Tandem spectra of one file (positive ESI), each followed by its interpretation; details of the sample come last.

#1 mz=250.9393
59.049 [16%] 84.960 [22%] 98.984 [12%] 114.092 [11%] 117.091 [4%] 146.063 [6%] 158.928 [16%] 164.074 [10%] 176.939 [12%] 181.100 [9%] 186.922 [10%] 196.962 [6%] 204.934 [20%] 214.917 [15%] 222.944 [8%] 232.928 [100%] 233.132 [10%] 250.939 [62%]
Reads as inorganic or metal-containing ion. Retention 0.7 min.

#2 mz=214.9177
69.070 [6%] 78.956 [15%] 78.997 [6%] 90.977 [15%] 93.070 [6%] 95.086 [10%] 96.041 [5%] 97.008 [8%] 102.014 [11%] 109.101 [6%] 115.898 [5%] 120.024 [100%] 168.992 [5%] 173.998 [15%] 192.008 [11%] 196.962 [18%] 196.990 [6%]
Reads as inorganic or metal-containing ion. This scan alone may not settle the call. Retention 0.7 min.

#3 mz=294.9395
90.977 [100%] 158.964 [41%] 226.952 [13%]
Reads as inorganic or metal-containing ion. Retention 0.8 min.

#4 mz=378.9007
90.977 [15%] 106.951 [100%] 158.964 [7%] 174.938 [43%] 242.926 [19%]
Reads as inorganic or metal-containing ion. Retention 0.8 min.

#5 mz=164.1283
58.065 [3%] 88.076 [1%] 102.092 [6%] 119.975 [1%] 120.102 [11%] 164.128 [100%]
Likely tris(2-hydroxyethyl)-methylazanium, C[N+](CCO)(CCO)CCO (C7H18NO3, [M]+). Retention 0.8 min.
Assigned peaks: 58.065 = C3H8N+ (C4H10O3 lost); 88.076 = C4H10NO+ (C3H8O2 lost); 102.092 = C5H12NO+ (C2H6O2 lost); 120.102 = C5H14NO2+ (C2H4O lost); 164.128 = C7H18NO3+ precursor
Chance of each structure for C7H18NO3 [M]+: 0.75 tris(2-hydroxyethyl)-methylazanium, C[N+](CCO)(CCO)CCO; 0.25 not listed

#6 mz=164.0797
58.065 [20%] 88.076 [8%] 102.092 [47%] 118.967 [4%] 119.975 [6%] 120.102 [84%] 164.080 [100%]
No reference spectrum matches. No formula scored well. Small ions: 88.076 C4H10NO+, 58.065 C3H8N+. Retention 0.8 min.

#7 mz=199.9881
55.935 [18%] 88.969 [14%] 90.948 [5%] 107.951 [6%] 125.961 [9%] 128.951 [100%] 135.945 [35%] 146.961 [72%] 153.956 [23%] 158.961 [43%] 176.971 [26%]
Reads as inorganic or metal-containing ion. Retention 0.8 min.

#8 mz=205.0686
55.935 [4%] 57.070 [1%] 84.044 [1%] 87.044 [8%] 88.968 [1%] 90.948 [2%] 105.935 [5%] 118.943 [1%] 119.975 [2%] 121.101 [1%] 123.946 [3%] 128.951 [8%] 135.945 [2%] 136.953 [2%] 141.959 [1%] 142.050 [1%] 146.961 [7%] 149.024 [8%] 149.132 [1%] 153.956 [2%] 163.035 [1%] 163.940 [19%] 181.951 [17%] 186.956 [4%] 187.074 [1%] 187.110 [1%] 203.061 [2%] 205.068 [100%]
Composition C6H14NaO6+; not identified further. This ion alone may not settle the call. Retention 0.9 min.

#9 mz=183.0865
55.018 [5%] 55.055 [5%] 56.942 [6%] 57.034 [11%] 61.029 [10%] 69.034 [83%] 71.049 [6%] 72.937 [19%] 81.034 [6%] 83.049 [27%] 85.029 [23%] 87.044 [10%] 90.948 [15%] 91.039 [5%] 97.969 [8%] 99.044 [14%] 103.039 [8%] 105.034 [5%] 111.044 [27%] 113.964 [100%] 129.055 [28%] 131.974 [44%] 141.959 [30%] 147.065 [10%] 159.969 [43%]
Composition C6H15O6+; not identified further. Some main peaks are unassigned, so the spectrum may be mixed. Retention 0.9 min.

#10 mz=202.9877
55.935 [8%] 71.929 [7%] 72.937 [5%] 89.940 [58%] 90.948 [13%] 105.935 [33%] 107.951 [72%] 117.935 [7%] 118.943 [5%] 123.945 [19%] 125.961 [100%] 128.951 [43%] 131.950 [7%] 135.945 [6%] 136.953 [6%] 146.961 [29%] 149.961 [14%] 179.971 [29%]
Reads as inorganic or metal-containing ion. Retention 0.9 min.

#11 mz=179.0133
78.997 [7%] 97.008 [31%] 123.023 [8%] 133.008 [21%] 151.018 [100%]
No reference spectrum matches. No formula scored well. Losses from the precursor: CO to 151.018, CH2O2 to 133.008. Retention 0.9 min.

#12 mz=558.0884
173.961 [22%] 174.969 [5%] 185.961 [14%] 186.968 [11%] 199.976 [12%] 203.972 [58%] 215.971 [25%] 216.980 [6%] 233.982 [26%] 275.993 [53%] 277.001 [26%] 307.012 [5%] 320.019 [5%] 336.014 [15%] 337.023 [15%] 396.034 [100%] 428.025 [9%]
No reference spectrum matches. No formula scored well. Losses from the precursor: C6H10O5 to 396.034, C12H20O10 to 233.982. Retention 1.0 min.

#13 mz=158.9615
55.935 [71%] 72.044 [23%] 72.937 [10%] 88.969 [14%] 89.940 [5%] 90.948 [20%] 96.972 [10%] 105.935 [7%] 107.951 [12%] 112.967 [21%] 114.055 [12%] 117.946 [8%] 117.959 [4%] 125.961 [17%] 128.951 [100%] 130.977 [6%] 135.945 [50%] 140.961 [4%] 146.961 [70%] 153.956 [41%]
Reads as inorganic or metal-containing ion. Retention 1.0 min.

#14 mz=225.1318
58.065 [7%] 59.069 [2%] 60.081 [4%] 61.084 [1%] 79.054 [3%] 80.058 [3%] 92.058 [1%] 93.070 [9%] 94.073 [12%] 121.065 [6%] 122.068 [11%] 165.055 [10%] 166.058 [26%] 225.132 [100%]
Composition C12H18NO3+; not identified further. What was isolated is the M+1 isotope of that ion. Retention 1.1 min.

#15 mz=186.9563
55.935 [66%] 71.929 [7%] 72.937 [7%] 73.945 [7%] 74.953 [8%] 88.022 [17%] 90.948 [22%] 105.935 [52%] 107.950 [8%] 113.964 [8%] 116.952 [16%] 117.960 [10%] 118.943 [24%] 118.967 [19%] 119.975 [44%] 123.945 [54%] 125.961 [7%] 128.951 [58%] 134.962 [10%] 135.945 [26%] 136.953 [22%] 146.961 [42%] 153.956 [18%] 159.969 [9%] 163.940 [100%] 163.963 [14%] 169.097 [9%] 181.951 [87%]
Reads as inorganic or metal-containing ion. Retention 1.1 min.

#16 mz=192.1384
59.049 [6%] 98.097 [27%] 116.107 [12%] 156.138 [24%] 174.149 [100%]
Tentative composition C12H18NO+. This scan alone may not settle the call. Retention 1.1 min.

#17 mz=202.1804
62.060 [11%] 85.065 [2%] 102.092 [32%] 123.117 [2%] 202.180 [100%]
Likely 4-Hydroxy-1-(2-hydroxyethyl)-2,2,6,6-tetramethylpiperidine, CC1(C)CC(O)CC(C)(C)N1CCO (C11H23NO2, [M+H]+). Retention 1.1 min.
Assigned peaks: 62.060 = C2H8NO+ (C9H16O lost); 85.065 = C5H9O+ (C6H15NO lost); 102.092 = C5H12NO+ (C6H12O lost); 123.117 = C9H15+ (C2H9NO2 lost); 202.180 = C11H24NO2+ precursor
Chance of each structure for C11H23NO2 [M+H]+: 0.78 4-Hydroxy-1-(2-hydroxyethyl)-2,2,6,6-tetramethylpiperidine, CC1(C)CC(O)CC(C)(C)N1CCO; 0.04 1-(2-hydroxyethyl)-2,2,5,6-tetramethylpiperidin-4-ol, CC1C(O)CC(C)(C)N(CCO)C1C; 0.04 1-(2-hydroxyethyl)-2,2,5,5-tetramethylpiperidin-4-ol, CC1(C)CN(CCO)C(C)(C)CC1O; 0.14 not listed

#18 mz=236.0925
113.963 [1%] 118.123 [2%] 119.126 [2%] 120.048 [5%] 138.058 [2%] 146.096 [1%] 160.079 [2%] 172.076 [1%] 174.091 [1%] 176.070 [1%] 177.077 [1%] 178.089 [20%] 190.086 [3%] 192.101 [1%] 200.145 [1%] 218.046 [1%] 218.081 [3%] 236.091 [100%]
Likely formula C12H13NO4 ([M+H]+, ion C12H14NO4+). Retention 1.1 min.

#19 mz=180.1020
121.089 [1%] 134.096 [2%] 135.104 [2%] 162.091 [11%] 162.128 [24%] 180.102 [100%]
Composition C10H14NO2+; not identified further. This scan alone may not settle the call. Retention 1.1 min.

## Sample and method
Study organism: Cyanobacteria
Acquired on: Q Exactive
Preparation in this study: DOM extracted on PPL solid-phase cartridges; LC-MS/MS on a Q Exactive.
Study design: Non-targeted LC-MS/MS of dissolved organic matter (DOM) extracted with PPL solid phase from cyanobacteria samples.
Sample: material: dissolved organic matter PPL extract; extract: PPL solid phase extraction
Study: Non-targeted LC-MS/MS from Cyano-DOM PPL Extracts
